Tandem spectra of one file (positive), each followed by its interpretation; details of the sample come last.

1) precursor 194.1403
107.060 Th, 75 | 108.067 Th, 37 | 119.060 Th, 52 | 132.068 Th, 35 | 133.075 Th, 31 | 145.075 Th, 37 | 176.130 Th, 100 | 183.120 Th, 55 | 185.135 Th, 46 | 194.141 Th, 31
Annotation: Mass differences fit H2O to 176.130. Fragments with one fitting formula: 107.060 C6H7N2+. It comes off at 292 s.

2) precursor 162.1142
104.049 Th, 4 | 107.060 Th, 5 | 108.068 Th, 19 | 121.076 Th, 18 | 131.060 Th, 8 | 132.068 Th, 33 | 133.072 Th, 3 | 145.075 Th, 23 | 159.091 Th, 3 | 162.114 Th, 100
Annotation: Fragments with one fitting formula: 107.060 C6H7N2+, 104.049 C7H6N+. It comes off at 292 s.

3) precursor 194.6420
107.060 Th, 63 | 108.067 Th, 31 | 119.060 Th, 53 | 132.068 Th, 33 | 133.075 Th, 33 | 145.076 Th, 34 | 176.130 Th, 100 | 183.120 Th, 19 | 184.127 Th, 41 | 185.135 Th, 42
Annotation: Unknown. It comes off at 291 s.

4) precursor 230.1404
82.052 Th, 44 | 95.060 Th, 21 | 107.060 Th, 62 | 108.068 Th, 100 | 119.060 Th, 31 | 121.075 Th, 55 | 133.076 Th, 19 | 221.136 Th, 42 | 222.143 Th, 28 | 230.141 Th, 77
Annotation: Tentative formulas, best first: C12H16N5+ 0.52. If right, neutral C12H15N5, [M+H]+. Under C12H16N5+: fragments: 119.060 C7H7N2+, 107.060 C6H7N2+, 95.060 C5H7N2+. It comes off at 291 s.

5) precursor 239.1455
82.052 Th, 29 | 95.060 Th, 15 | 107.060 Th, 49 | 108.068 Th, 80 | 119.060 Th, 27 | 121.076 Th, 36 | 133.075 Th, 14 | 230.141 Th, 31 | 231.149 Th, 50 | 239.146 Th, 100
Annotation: No annotation. It comes off at 287 s.

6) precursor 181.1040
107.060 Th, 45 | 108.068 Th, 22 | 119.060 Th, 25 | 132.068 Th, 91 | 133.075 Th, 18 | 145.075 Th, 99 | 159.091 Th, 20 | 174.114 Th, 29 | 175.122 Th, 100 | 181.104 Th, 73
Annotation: No confident match or formula. It comes off at 290 s.

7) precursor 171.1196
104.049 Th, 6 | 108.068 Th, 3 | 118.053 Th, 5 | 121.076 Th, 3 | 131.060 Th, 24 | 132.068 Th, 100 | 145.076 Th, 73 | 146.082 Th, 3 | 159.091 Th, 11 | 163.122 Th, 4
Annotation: Unassigned. It comes off at 289 s.

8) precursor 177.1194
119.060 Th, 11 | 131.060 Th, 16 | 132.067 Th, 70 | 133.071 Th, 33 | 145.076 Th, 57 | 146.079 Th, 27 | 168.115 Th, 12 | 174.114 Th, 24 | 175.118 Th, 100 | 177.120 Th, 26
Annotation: No annotation. It comes off at 290 s.

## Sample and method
Species: Spongionella (sponge)
Preparation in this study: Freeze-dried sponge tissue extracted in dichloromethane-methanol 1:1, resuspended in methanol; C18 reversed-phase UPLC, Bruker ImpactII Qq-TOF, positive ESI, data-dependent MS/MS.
Setting: Solomon Islands
Extract: dichloromethane-methanol (1:1)
Method: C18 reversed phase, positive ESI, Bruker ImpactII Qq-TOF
Material: frozen sponge tissue
Title: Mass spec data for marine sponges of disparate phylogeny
